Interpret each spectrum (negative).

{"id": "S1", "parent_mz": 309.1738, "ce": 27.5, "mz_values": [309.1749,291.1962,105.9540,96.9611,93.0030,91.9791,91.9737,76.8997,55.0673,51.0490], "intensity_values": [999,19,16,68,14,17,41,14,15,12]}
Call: Ion C14H29O5S-, likely [M-H]- of C14H30O5S; structure open. Class: Organic sulfuric acids and derivatives. This scan alone may not settle the call. Eluted at 134 s.
Candidates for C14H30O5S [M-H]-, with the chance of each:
- C12-ae1s (tentative), CCCCCCCCCCCCOCCOS(=O)(=O)O (8%)
- O=S(=O)(O)OCCCCCCCCCCCCCCO (in silico) (8%)
- 2-hydroxytetradecyl hydrogen sulfate, CCCCCCCCCCCCC(O)COS(=O)(=O)O (7%)
- other (77%)
Assigned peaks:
- 93.0030 C2H5O2S-
- 96.9611 HO4S-
- 309.1749 C14H29O5S- (precursor)

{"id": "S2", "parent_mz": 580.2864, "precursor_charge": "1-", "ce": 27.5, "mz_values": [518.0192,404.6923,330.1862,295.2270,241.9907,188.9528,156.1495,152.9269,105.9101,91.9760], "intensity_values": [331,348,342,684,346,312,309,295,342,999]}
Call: Ion formula probably C24H48NNaO11P-. This ion alone may not settle the call. Eluted at 135 s.
Assigned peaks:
- 330.1862 C16H29NO4P-

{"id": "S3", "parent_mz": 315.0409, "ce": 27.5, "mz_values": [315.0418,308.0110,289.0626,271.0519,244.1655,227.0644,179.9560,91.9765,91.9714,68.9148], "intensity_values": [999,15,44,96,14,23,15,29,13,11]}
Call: Ion C18H7N2O4-, likely [M-H]- of C18H8N2O4; structure open. Eluted at 139 s.

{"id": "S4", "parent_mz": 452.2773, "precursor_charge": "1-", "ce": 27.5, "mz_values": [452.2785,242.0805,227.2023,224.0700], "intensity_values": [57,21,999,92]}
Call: Ion C21H43NO7P-, likely [M-H]- of C21H44NO7P; structure open. Class: Glycerophospholipids. Eluted at 140 s.
Candidates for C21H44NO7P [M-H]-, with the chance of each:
- CCCCCCCCCCCCCC(=O)OCC(O)COP(=O)(O)OCCN(C)C (30%)
- other (70%)
Assigned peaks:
- 224.0700 C7H15NO5P-
- 227.2023 C14H27O2-
- 452.2785 C21H43NO7P- (precursor)

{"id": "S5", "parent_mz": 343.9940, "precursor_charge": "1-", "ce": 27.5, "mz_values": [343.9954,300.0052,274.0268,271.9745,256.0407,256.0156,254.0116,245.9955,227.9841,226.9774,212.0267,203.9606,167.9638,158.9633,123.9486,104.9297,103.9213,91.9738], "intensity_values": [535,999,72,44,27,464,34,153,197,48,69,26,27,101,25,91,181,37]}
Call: Losses from the precursor: CO2 to 300.0052. Eluted at 141 s.

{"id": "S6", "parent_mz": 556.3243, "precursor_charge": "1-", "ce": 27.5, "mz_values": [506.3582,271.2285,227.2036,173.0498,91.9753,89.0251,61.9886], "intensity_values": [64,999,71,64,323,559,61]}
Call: A weak lead: LPC 16:0;O, C24H50NO8P, [M+HCOO]-. This scan alone may not settle the call. Eluted at 144 s.
Assigned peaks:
- 89.0251 C3H5O3-
- 227.2036 C14H27O2-
- 271.2285 C16H31O3-

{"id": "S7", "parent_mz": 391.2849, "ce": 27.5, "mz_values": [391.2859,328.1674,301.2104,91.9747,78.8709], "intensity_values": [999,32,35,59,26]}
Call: Ion formula probably C24H39O4-. This scan alone may not settle the call. Eluted at 144 s.

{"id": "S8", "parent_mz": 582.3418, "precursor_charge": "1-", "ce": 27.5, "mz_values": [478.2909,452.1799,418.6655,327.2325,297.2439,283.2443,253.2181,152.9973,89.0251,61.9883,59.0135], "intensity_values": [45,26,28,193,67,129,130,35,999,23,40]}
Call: Ion formula probably C27H53NO10P-. This ion alone may not settle the call. The spectrum may be mixed. Eluted at 147 s.
Assigned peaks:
- 89.0251 C3H5O3-
- 253.2181 C16H29O2-
- 283.2443 C21H31-
- 297.2439 C18H33O3-
- 327.2325 C15H36O5P-
- 478.2909 C23H45NO7P-

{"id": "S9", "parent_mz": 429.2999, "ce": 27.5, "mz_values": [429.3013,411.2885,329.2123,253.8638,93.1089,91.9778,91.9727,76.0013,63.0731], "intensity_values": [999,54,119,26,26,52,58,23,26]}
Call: Ion formula probably C27H41O4-. This scan alone may not settle the call. Eluted at 148 s.

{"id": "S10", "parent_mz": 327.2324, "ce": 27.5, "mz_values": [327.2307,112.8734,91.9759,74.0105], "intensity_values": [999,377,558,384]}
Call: Ion formula probably C22H31O2-. This scan alone may not settle the call. Eluted at 153 s.

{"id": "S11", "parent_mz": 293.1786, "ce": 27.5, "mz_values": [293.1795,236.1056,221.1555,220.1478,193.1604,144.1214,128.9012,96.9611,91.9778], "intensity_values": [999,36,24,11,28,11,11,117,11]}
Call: Ion C14H29O4S-, likely [M-H]- of C14H30O4S; structure open. Eluted at 154 s.
Candidates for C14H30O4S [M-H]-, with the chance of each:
- Myristyl sulfate, CCCCCCCCCCCCCCOS(=O)(=O)O (13%)
- sodium-tetradecyl-sulfate, CCCCC(CC)CCC(CC(C)C)OS(=O)(=O)O (13%)
- other (74%)
Assigned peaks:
- 96.9611 HO4S-
- 193.1604 C13H21O-
- 221.1555 C14H21O2- loss of H8O2S
- 293.1795 C14H29O4S- (precursor)

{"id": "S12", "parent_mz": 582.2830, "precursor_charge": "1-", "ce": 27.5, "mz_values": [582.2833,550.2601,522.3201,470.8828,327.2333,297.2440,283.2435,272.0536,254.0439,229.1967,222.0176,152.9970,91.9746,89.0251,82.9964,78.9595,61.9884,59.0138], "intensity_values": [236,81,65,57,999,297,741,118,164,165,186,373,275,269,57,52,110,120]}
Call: Ion formula probably C29H45NO9P-. Eluted at 155 s.
Assigned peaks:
- 59.0138 C2H3O2-
- 78.9595 O3P-
- 89.0251 C3H5O3-
- 152.9970 C3H6O5P-
- 222.0176 C6H9NO6P-
- 229.1967 C17H25-
- 254.0439 C7H13NO7P-
- 283.2435 C21H31-
- 297.2440 C18H33O3-
- 550.2601 C28H41NO8P- loss of CH4O
- 582.2833 C29H45NO9P- (precursor)

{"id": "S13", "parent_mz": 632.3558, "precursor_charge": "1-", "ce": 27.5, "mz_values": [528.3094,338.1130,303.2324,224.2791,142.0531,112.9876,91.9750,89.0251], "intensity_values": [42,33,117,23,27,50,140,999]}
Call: Ion formula probably C31H55NO10P-. This ion alone may not settle the call. The spectrum may be mixed. Eluted at 158 s.
Assigned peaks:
- 89.0251 C3H5O3-
- 112.9876 C4HO4-
- 303.2324 C20H31O2-
- 528.3094 C27H47NO7P-

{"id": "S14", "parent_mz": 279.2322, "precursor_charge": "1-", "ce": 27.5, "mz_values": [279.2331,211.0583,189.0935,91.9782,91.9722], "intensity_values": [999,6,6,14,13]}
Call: Ion formula probably C18H31O2-. Eluted at 159 s.

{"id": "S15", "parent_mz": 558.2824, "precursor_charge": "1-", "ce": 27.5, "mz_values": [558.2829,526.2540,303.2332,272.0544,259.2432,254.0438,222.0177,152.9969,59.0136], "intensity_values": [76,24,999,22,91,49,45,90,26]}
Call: Ion C27H45NO9P-, likely [M-H]- of C27H46NO9P; structure open. Class: Glycerophospholipids. Eluted at 159 s.
Candidates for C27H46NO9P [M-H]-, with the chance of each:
- CCCCCC=CCC=CCC=CCC=CCCCC(=O)OCC(O)COP(=O)(O)OCC(N)C(=O)OC (in silico) (8%)
- CCCCCC=CCC=CCC=CCC=CCCCC(=O)OC(CO)COP(=O)(O)OCC(N)C(=O)OC (in silico) (7%)
- other (85%)
Assigned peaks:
- 152.9969 C3H6O5P-
- 222.0177 C6H9NO6P-
- 254.0438 C7H13NO7P-
- 259.2432 C19H31-
- 303.2332 C20H31O2-
- 558.2829 C27H45NO9P- (precursor)

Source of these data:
Organism: Mus musculus
MS platform: Thermo Q Exactive Orbitrap
Material: blood plasma
Treatment: dimethyl fumarate
Medium: linoleic acid-enriched diet
Run details: chromatography: Reversed phase; Thermo Acclaim C30 (150 x 2.1mm,3um)
Title: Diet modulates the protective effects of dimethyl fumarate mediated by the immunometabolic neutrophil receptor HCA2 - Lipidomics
